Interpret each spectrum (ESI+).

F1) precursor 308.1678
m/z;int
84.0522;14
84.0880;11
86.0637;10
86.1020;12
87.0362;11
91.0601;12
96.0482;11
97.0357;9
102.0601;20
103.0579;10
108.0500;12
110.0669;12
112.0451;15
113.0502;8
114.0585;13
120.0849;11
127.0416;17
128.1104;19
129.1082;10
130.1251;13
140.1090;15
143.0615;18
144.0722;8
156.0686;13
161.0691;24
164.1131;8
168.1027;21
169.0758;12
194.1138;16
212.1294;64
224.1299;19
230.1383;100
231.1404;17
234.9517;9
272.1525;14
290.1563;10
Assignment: Best ion formula, uncertain: C13H26NO7+. A better scan would help confirm this. Some main peaks are unassigned, so the spectrum may be mixed. Elutes at 2.2 min.

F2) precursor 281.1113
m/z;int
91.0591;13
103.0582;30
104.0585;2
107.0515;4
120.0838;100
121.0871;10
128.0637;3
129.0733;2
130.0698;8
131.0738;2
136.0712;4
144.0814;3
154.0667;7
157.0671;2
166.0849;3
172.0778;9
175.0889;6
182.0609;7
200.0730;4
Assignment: Ion formula C13H17N2O5+; adduct and structure open. A better scan would help confirm this. Some main peaks are unassigned, so the spectrum may be mixed. Elutes at 2.2 min.

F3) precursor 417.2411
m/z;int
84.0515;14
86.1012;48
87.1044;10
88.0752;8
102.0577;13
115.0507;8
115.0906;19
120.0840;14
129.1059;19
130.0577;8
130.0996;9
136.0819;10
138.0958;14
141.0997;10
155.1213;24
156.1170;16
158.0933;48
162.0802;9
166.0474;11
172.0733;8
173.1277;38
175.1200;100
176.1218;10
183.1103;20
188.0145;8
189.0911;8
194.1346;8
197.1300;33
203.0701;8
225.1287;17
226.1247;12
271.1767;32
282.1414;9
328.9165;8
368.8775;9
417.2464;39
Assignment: Likely formula C17H32N6O6 ([M+H]+, ion C17H33N6O6+). A better scan would help confirm this. (p = 0.89). Elutes at 2.3 min.
Structure candidates for C17H32N6O6 [M+H]+, most likely first: CC(C)CC(NC(=O)CCC(N)C(=O)O)C(=O)NC(CCCN=C(N)N)C(=O)O 0.16 | glutamylleucylarginine, CC(C)CC(NC(=O)C(N)CCC(=O)O)C(=O)NC(CCCN=C(N)N)C(=O)O 0.04 | none of these 0.80

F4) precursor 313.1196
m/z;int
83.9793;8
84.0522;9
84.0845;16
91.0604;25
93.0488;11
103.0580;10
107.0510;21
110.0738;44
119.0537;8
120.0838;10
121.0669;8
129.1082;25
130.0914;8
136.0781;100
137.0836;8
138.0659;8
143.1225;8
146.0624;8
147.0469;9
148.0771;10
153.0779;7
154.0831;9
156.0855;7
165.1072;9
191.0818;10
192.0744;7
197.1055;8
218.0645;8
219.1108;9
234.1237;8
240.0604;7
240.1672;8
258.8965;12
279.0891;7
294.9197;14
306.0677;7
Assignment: Peaks explained: 191.0818 C10H11N2O2+, 148.0771 C9H10NO+, 136.0781 C5H14NOS+, 120.0838 C5H14NS+, 103.0580 C5H11S+, 93.0488 C2H9N2S+. Best ion formula, uncertain: C14H21N2O4S+. (p = 0.56). Elutes at 2.5 min.
Structure candidates for C14H20N2O4S [M+H]+, most likely first: Tyr-Met, CSCCC(NC(=O)C(N)Cc1ccc(O)cc1)C(=O)O 0.30 | Methionyl-tyrosine, CSCCC(N)C(=O)NC(Cc1ccc(O)cc1)C(=O)O 0.06 | none of these 0.64

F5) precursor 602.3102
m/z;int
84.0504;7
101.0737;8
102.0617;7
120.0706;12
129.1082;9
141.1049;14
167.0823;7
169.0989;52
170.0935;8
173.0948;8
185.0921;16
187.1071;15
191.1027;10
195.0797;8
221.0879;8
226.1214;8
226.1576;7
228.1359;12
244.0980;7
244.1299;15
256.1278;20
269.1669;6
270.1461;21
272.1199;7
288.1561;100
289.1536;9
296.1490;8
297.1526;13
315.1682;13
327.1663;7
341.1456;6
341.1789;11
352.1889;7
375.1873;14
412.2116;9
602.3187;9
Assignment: Best ion formula, uncertain: C25H44N7O10+. Another ion of the same compound would help confirm this. (p = 0.55). Elutes at 2.6 min.

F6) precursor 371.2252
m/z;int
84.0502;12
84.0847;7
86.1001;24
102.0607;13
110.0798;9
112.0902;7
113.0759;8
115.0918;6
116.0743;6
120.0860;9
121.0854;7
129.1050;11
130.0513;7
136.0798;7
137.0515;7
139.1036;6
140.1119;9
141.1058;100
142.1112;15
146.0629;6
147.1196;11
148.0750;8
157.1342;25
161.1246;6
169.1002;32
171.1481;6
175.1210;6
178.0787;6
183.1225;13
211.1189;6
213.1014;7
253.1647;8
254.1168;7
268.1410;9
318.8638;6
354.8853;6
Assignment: Best ion formula, uncertain: C17H31N4O5+. A better scan would help confirm this. Some main peaks are unassigned, so the spectrum may be mixed. Elutes at 2.6 min.

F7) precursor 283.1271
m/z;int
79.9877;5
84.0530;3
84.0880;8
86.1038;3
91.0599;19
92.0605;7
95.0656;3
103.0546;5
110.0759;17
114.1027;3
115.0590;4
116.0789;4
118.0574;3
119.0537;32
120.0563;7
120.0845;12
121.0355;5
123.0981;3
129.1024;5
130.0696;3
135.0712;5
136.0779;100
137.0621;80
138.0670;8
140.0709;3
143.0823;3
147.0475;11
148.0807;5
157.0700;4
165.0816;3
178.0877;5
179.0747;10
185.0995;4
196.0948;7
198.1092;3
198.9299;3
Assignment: Ion formula C13H19N2O5+; adduct and structure open. A better scan would help confirm this. Some main peaks are unassigned, so the spectrum may be mixed. Elutes at 2.6 min.

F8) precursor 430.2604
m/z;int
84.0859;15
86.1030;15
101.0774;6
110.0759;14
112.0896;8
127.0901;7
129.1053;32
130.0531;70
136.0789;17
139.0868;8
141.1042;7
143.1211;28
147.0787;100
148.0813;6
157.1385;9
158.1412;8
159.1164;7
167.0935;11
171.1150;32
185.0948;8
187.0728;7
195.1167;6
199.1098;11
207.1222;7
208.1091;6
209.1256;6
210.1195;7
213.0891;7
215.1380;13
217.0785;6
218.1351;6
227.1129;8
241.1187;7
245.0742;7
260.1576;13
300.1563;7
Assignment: Best ion formula, uncertain: C19H36N5O6+. A better scan would help confirm this. (p = 0.52). Elutes at 2.6 min.

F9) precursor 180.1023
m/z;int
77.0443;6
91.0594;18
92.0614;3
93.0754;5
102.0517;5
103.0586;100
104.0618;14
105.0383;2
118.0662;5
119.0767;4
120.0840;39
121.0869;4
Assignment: Best ion formula, uncertain: C10H14NO2+. A better scan would help confirm this. Some main peaks are unassigned, so the spectrum may be mixed. Elutes at 2.7 min.

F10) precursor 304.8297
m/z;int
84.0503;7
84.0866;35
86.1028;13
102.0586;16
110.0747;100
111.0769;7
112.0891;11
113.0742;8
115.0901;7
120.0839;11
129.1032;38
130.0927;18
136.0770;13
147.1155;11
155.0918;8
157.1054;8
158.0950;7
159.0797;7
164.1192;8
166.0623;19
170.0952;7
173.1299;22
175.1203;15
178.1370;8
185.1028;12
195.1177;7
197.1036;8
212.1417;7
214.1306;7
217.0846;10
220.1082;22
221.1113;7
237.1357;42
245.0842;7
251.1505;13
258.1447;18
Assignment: No confident formula. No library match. Elutes at 2.7 min.

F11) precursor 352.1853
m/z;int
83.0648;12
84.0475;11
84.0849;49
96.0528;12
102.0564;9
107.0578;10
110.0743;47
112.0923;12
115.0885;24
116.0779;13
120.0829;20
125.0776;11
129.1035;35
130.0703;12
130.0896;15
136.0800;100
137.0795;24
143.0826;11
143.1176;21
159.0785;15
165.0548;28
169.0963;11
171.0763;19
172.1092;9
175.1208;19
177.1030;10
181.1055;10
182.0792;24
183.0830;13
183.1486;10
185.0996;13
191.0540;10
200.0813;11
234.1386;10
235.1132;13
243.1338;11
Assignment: Fragment formulas: 165.0548 C9H9O3+, 129.1035 C6H13N2O+. Best ion formula, uncertain: C17H26N3O5+. Some main peaks are unassigned, so the spectrum may be mixed. Elutes at 2.7 min.

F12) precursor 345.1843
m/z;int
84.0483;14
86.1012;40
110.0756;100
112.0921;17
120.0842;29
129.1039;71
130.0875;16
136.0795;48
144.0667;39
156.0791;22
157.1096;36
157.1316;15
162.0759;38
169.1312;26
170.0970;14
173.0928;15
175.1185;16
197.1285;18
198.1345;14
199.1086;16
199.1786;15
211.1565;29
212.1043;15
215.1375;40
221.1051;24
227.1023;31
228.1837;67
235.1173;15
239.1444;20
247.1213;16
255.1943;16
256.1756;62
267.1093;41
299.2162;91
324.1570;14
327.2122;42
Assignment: By mass alone: 170.0970 C12H12N+, 130.0875 C6H12NO2+. No confident formula. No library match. Elutes at 2.7 min.

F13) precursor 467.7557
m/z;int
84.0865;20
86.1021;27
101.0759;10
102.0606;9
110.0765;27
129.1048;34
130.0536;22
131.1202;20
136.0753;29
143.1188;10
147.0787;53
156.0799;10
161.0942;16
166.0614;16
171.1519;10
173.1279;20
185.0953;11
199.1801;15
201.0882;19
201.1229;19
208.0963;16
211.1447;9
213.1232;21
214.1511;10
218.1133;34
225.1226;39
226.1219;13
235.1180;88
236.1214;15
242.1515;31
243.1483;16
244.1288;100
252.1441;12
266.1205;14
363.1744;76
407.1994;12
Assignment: By mass alone: 143.1188 C7H15N2O+. No confident formula. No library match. Elutes at 2.8 min.

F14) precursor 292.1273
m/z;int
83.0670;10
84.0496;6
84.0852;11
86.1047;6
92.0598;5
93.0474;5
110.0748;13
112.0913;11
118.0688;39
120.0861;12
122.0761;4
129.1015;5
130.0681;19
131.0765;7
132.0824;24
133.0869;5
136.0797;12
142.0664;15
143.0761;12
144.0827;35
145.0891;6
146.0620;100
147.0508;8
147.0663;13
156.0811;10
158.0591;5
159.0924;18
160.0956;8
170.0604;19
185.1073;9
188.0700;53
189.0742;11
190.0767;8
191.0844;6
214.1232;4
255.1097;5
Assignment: Peaks explained: 188.0700 C11H10NO2+, 170.0604 C11H8NO+. Likely formula C14H17N3O4 ([M+H]+, ion C14H18N3O4+). Some main peaks are unassigned, so the spectrum may be mixed. Elutes at 2.8 min.

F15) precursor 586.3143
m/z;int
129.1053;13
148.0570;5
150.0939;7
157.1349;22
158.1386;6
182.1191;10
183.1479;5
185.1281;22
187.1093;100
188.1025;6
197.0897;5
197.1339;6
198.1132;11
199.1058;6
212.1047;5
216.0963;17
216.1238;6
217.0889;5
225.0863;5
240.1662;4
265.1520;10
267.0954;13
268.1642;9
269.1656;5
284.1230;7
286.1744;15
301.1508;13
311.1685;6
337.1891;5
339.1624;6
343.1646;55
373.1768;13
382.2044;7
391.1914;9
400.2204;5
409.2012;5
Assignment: Likely formula C25H43N7O9 ([M+H]+, ion C25H44N7O9+). A better scan would help confirm this. (p = 0.83). Elutes at 2.8 min.

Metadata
Organism or sample type: Mus musculus
Mass spectrometer: maXis 4G
Study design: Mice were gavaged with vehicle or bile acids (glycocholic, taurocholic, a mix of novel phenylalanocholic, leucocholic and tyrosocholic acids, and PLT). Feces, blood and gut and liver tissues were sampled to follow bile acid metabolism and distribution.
Preparation in this study: Samples extracted with methanol-water (7:3) with sulfadimethoxine internal standard; reverse phase C18 LC-MS on a maXis qTOF, positive electrospray.
Material: stomach
Treatment: PLT bile acid gavage
Extract: methanol-water (7:3)
Title: Bile acids gavage experiment
Tags: bile acids, mice
